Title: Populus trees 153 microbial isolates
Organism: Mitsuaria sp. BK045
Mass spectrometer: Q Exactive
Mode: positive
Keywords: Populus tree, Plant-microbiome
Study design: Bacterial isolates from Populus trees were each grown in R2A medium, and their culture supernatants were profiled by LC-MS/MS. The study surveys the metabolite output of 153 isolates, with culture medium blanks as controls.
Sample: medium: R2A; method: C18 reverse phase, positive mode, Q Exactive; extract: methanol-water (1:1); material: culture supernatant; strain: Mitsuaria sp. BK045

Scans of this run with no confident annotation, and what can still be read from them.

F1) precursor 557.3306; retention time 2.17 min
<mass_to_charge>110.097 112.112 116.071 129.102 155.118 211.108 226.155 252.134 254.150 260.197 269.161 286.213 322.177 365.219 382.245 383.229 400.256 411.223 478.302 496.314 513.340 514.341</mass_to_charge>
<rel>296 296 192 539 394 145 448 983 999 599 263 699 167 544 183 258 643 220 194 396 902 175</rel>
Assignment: Ion formula probably C25H45N6O8+.
Peak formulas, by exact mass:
513.340 C24H45N6O6+ loss of CO2
496.314 C24H42N5O6+ loss of CH3NO2
478.302 C24H40N5O5+ loss of CH5NO3
411.223 C19H31N4O6+
400.256 C18H34N5O5+
383.229 C18H31N4O5+
365.219 C18H29N4O4+
322.177 C16H24N3O4+
286.213 C14H28N3O3+
269.161 C12H21N4O3+
260.197 C12H26N3O3+
254.150 C12H20N3O3+
252.134 C12H18N3O3+
226.155 C11H20N3O2+
211.108 C10H15N2O3+
155.118 C8H15N2O+
129.102 C6H13N2O+
116.071 C5H10NO2+
112.112 C7H14N+
110.097 C7H12N+

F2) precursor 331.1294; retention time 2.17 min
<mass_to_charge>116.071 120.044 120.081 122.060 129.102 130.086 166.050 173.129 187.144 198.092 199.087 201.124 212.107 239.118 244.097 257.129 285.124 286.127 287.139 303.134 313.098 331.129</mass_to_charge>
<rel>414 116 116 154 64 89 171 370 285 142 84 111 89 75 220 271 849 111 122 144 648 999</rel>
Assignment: C17H19N2O5+; most likely C17H18N2O5 as [M+H]+. No structure assigned.
Peak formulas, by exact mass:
331.129 precursor
303.134 C16H19N2O4+ loss of CO
287.139 C16H19N2O3+ loss of CO2
285.124 C16H17N2O3+ loss of CH2O2
257.129 C15H17N2O2+ loss of C2H2O3
244.097 C14H14NO3+ loss of C3H5NO2
239.118 C15H15N2O+ loss of C2H4O4
212.107 C14H14NO+
199.087 C12H11N2O+
198.092 C13H12NO+
166.050 C8H8NO3+
130.086 C6H12NO2+
129.102 C6H13N2O+
122.060 C7H8NO+
120.081 C8H10N+
120.044 C7H6NO+
116.071 C5H10NO2+

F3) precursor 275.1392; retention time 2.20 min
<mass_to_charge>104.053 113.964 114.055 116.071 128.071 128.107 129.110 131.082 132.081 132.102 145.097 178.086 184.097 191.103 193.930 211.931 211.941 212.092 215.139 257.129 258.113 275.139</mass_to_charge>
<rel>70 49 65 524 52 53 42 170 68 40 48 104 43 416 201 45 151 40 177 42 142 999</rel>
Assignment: C15H19N2O3+; most likely C15H18N2O3 as [M+H]+. No structure assigned. Class: Carboxylic acids and derivatives.
Peak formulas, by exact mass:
275.139 precursor
258.113 C15H16NO3+ loss of NH3
257.129 C15H17N2O2+ loss of H2O
184.097 C9H14NO3+ loss of C6H5N
178.086 C10H12NO2+ loss of C5H7NO
145.097 C6H13N2O2+
132.102 C6H14NO2+
132.081 C9H10N+
131.082 C5H11N2O2+
128.107 C7H14NO+
128.071 C6H10NO2+
116.071 C5H10NO2+
114.055 C5H8NO2+
Structure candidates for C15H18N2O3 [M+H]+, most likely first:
O=C(O)C1CCCN1C(=O)C1Cc2ccccc2CN1, p=32%
O=C(O)C1Cc2ccccc2CN1C(=O)C1CCCN1, p=7%
none of these, p=61%

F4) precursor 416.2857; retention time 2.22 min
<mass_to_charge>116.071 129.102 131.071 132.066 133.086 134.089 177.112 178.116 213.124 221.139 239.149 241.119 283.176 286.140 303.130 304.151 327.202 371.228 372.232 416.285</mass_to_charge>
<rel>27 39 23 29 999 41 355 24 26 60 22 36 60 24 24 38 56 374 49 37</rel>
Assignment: C18H42NO9+; most likely C18H38O9 as [M+NH4]+. No structure assigned. This scan alone may not settle the call.
Peak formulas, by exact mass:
416.285 precursor
371.228 C16H35O9+ loss of C2H7N
327.202 C14H31O8+ loss of C4H11NO
283.176 C12H27O7+
221.139 C10H21O5+
177.112 C8H17O4+
133.086 C6H13O3+

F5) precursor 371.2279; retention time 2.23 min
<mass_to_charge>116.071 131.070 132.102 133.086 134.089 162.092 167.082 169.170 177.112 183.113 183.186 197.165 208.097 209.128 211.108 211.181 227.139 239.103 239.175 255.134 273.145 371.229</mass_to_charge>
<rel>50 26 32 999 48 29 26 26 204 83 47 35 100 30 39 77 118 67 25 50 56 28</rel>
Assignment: Ion formula probably C16H35O9+.
Peak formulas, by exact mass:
371.229 precursor
177.112 C8H17O4+
133.086 C6H13O3+

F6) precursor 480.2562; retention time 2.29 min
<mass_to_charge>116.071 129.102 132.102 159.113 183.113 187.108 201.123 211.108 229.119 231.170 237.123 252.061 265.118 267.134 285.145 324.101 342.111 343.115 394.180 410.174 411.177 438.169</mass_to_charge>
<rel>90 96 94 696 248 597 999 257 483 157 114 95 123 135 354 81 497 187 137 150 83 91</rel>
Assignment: C20H38N3O10+; most likely C20H37N3O10 as [M+H]+. No structure assigned.
Peak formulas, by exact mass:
285.145 C13H21N2O5+
252.061 C10H10N3O5+
237.123 C12H17N2O3+
231.170 C11H23N2O3+
229.119 C10H17N2O4+
211.108 C10H15N2O3+
201.123 C9H17N2O3+
187.108 C8H15N2O3+
183.113 C9H15N2O2+
159.113 C7H15N2O2+
132.102 C6H14NO2+
129.102 C6H13N2O+
116.071 C5H10NO2+

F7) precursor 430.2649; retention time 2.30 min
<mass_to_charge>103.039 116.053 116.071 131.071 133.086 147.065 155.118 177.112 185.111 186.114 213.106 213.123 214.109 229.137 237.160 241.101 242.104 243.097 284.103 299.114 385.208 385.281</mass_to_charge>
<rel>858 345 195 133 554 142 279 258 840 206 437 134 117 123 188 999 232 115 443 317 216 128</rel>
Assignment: C18H40NO10+; most likely C18H36O10 as [M+NH4]+. No structure assigned. Some main peaks are unassigned, so the spectrum may be mixed.

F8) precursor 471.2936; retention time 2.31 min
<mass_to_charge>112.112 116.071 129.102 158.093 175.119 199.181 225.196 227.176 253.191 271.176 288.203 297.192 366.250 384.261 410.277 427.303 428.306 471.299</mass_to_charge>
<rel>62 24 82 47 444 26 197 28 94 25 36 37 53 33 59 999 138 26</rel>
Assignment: Neutral losses: CO2 to 427.303. Fragments with one fitting formula: 129.102 C6H13N2O+, 112.112 C7H14N+. No confident formula. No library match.

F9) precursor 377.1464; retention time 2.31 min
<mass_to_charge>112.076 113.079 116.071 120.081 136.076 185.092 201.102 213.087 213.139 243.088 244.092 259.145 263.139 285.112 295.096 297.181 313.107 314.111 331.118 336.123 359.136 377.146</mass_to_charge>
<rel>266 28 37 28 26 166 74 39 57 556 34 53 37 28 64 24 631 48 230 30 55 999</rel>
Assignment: The ion is C17H21N4O6+.
Peak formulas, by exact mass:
377.146 precursor
359.136 C17H19N4O5+ loss of H2O
263.139 C14H19N2O3+
259.145 C15H19N2O2+
243.088 C12H11N4O2+
213.139 C14H17N2+
213.087 C9H13N2O4+
201.102 C12H13N2O+
185.092 C8H13N2O3+
136.076 C8H10NO+
120.081 C8H10N+
116.071 C5H10NO2+
112.076 C6H10NO+

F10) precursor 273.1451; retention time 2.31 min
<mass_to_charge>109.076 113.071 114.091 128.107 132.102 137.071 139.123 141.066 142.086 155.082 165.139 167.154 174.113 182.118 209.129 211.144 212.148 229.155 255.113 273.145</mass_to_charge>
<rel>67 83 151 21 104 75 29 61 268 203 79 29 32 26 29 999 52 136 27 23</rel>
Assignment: C12H21N2O5+; most likely C12H20N2O5 as [M+H]+. No structure assigned. Class: Carboxylic acids and derivatives.
Peak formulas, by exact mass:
273.145 precursor
229.155 C11H21N2O3+ loss of CO2
211.144 C11H19N2O2+ loss of CH2O3
165.139 C10H17N2+
155.082 C7H11N2O2+
142.086 C7H12NO2+
141.066 C6H9N2O2+
137.071 C7H9N2O+
132.102 C6H14NO2+
114.091 C6H12NO+
113.071 C5H9N2O+
109.076 C6H9N2+

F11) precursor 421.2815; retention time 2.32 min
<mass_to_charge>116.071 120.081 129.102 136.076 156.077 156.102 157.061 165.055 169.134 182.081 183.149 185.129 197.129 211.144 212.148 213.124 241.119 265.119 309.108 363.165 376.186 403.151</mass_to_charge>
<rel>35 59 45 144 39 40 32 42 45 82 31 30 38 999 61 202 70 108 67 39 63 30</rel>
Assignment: Ion formula probably C22H37N4O4+. This scan alone may not settle the call.
Peak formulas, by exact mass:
265.119 C13H17N2O4+
241.119 C11H17N2O4+
213.124 C10H17N2O3+
211.144 C11H19N2O2+
182.081 C9H12NO3+
169.134 C9H17N2O+
165.055 C9H9O3+
136.076 C8H10NO+
129.102 C6H13N2O+
120.081 C8H10N+

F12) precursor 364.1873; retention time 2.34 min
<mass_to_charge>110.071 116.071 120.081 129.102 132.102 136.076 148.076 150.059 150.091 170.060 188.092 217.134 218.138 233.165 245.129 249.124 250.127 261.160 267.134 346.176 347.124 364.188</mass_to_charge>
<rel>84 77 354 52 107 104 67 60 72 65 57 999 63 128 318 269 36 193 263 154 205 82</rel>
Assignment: Tentatively Pro-Phe-Thr, CC(O)C(NC(=O)C(Cc1ccccc1)NC(=O)C1CCCN1)C(=O)O or a related isomer (C18H25N3O5, [M+H]+).
Peak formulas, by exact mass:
364.188 precursor
346.176 C18H24N3O4+ loss of H2O
267.134 C13H19N2O4+ loss of C5H7NO
261.160 C15H21N2O2+
249.124 C13H17N2O3+
245.129 C14H17N2O2+
233.165 C14H21N2O+
217.134 C13H17N2O+
188.092 C8H14NO4+
170.060 C11H8NO+
150.091 C9H12NO+
148.076 C9H10NO+
136.076 C8H10NO+
132.102 C6H14NO2+
129.102 C6H13N2O+
120.081 C8H10N+
116.071 C5H10NO2+
110.071 C5H8N3+
Structure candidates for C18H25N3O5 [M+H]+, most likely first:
Pro-Phe-Thr, CC(O)C(NC(=O)C(Cc1ccccc1)NC(=O)C1CCCN1)C(=O)O, p=42%
none of these, p=58%

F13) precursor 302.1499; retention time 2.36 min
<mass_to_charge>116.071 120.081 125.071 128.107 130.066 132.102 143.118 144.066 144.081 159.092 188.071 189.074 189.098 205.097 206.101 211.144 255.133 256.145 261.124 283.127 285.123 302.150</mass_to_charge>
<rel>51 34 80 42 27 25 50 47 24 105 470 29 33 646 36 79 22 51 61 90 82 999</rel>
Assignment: Tentatively prolyltryptophan, O=C(O)C(Cc1c[nH]c2ccccc12)NC(=O)C1CCCN1 or a related isomer (C16H19N3O3, [M+H]+). Class: Carboxylic acids and derivatives.
Peak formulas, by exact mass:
302.150 precursor
285.123 C16H17N2O3+ loss of NH3
261.124 C14H17N2O3+ loss of C2H3N
256.145 C15H18N3O+ loss of CH2O2
205.097 C11H13N2O2+ loss of C5H7NO
188.071 C11H10NO2+
159.092 C10H11N2+
144.066 C6H10NO3+
143.118 C7H15N2O+
130.066 C9H8N+
128.107 C7H14NO+
125.071 C6H9N2O+
120.081 C8H10N+
116.071 C5H10NO2+
Structure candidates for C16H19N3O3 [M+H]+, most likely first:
prolyltryptophan, O=C(O)C(Cc1c[nH]c2ccccc12)NC(=O)C1CCCN1, p=35%
none of these, p=65%

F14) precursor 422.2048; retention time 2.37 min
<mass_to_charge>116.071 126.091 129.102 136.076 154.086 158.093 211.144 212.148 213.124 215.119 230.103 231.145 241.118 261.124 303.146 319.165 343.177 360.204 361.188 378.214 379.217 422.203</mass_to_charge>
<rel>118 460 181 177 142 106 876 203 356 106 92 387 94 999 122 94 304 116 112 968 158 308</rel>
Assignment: Neutral losses: CO2 to 378.214. Fragments with one fitting formula: 158.093 C6H12N3O2+, 154.086 C8H12NO2+, 136.076 C8H10NO+, 129.102 C6H13N2O+, 126.091 C7H12NO+, 116.071 C5H10NO2+. Often a marker: 136.076 (tyrosine immonium); isomers are possible. No confident formula. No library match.

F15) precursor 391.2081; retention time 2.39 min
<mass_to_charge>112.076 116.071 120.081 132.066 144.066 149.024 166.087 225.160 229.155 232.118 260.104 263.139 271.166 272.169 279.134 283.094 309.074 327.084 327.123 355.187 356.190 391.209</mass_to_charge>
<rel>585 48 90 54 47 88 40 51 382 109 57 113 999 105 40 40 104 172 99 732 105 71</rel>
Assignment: Ion formula probably C17H31N2O8+.
Peak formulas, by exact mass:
391.209 precursor
355.187 C17H27N2O6+ loss of 2 H2O
271.166 C13H23N2O4+
263.139 C14H19N2O3+
232.118 C10H18NO5+
229.155 C11H21N2O3+
225.160 C12H21N2O2+
166.087 C9H12NO2+
149.024 C8H5O3+
144.066 C6H10NO3+
132.066 C5H10NO3+
120.081 C8H10N+
116.071 C5H10NO2+
112.076 C6H10NO+

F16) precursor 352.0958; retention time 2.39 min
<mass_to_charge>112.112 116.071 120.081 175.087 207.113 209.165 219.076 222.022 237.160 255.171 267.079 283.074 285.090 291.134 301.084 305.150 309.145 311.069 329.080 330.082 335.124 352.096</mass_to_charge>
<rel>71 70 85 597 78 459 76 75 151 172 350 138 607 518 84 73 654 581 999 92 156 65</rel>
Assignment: Fragments with one fitting formula: 120.081 C8H10N+, 116.071 C5H10NO2+, 112.112 C7H14N+. No confident formula. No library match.

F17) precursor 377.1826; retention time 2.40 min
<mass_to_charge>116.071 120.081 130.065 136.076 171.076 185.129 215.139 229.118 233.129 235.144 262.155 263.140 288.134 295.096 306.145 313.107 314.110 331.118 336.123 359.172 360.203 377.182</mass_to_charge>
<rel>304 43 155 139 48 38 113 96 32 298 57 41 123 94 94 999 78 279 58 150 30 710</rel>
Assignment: Ion formula probably C18H25N4O5+.
Peak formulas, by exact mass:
377.182 precursor
359.172 C18H23N4O4+ loss of H2O
306.145 C15H20N3O4+ loss of C3H5NO
288.134 C15H18N3O3+ loss of C3H7NO2
263.140 C14H19N2O3+
262.155 C14H20N3O2+
235.144 C13H19N2O2+
229.118 C10H17N2O4+
215.139 C10H19N2O3+
171.076 C7H11N2O3+
136.076 C8H10NO+
130.065 C9H8N+
120.081 C8H10N+
116.071 C5H10NO2+

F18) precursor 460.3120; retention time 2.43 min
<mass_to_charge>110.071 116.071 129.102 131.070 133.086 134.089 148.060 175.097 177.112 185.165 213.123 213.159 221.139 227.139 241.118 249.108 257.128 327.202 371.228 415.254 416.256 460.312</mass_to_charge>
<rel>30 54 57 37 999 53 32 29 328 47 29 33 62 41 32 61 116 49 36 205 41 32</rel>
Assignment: C20H46NO10+; most likely C20H42O10 as [M+NH4]+. No structure assigned. Class: Organooxygen compounds.
Peak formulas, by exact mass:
460.312 precursor
415.254 C18H39O10+ loss of C2H7N
327.202 C14H31O8+
221.139 C10H21O5+
177.112 C8H17O4+
133.086 C6H13O3+

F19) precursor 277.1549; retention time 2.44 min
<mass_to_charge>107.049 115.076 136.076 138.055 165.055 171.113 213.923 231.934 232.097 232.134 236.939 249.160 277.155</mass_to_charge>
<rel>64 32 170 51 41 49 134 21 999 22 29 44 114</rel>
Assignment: C15H21N2O3+; most likely C15H20N2O3 as [M+H]+. No structure assigned. This scan alone may not settle the call.
Peak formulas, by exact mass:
277.155 precursor
249.160 C14H21N2O2+ loss of CO
232.097 C13H14NO3+ loss of C2H7N
171.113 C8H15N2O2+
165.055 C9H9O3+
138.055 C7H8NO2+
136.076 C8H10NO+
107.049 C7H7O+

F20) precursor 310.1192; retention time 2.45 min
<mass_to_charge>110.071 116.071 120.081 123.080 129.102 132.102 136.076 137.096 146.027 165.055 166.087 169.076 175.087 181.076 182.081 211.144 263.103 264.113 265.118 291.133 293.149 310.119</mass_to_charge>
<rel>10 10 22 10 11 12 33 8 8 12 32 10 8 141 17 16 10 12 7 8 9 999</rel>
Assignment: Ion formula probably C17H16N3O3+.
Peak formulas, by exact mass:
310.119 precursor
264.113 C16H14N3O+ loss of CH2O2
181.076 C12H9N2+
175.087 C10H11N2O+
169.076 C11H9N2+
166.087 C9H12NO2+
165.055 C9H9O3+
136.076 C8H10NO+
123.080 C8H11O+
120.081 C8H10N+
116.071 C5H10NO2+
110.071 C5H8N3+

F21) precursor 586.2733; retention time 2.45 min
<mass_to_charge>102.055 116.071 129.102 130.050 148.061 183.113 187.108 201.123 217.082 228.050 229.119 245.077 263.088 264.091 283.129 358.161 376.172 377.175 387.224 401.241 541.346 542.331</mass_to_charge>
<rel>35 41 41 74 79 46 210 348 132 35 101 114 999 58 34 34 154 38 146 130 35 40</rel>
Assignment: Fragments with one fitting formula: 148.061 C5H10NO4+, 130.050 C5H8NO3+. No confident formula. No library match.

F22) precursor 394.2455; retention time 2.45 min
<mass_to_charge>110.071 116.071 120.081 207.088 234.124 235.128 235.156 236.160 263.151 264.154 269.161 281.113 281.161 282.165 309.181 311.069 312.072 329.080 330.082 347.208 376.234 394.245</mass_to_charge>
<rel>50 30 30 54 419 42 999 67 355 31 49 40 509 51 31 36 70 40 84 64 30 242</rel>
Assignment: No confident formula. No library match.
